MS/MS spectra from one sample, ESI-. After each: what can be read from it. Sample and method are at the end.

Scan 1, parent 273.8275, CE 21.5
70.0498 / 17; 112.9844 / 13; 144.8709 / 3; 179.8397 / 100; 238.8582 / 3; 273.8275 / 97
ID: Likely inorganic or metal-containing ion. This scan alone may not settle the call. It comes off at 1986 s.

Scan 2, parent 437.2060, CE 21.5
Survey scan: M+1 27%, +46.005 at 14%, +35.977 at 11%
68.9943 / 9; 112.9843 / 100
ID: Tentative composition C23H30N2NaO5-. This ion alone may not settle the call. It comes off at 1986 s.

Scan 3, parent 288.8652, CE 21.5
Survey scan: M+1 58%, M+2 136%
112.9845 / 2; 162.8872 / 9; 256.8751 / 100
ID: Likely inorganic or metal-containing ion. This scan alone may not settle the call. It comes off at 1987 s.

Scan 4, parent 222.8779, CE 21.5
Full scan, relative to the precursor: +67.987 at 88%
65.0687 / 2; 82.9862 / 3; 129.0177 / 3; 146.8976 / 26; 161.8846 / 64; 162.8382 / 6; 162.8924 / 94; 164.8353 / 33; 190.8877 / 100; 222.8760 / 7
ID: Likely inorganic or metal-containing ion. It comes off at 1986 s.

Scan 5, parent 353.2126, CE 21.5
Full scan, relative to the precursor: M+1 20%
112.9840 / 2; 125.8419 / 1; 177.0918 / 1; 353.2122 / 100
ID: Tentative composition C23H29O3-. It comes off at 1987 s.

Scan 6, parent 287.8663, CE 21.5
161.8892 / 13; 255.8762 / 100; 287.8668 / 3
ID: Likely inorganic or metal-containing ion. This scan alone may not settle the call. It comes off at 1987 s.

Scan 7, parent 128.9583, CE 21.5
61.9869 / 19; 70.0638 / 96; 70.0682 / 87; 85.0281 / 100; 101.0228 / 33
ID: Likely inorganic or metal-containing ion. This scan alone may not settle the call. The spectrum may be mixed. It comes off at 1987 s.

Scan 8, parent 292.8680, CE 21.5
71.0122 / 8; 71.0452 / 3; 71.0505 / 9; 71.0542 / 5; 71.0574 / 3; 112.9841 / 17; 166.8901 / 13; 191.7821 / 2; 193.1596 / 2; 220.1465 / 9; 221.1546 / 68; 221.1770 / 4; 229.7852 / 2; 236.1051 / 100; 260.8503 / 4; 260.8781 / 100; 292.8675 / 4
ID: Likely inorganic or metal-containing ion. This scan alone may not settle the call. The spectrum may be mixed. It comes off at 1986 s.

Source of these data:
Source: Solanum lycopersicum
Instrument: Thermo Q Exactive Plus Orbitrap
Run details: material: roots; strain: Moneymaker; treatment: control (no waterlogging); method: C30 reversed phase, negative mode; extract: isopropanol/chloroform/methanol lipid extraction
Title: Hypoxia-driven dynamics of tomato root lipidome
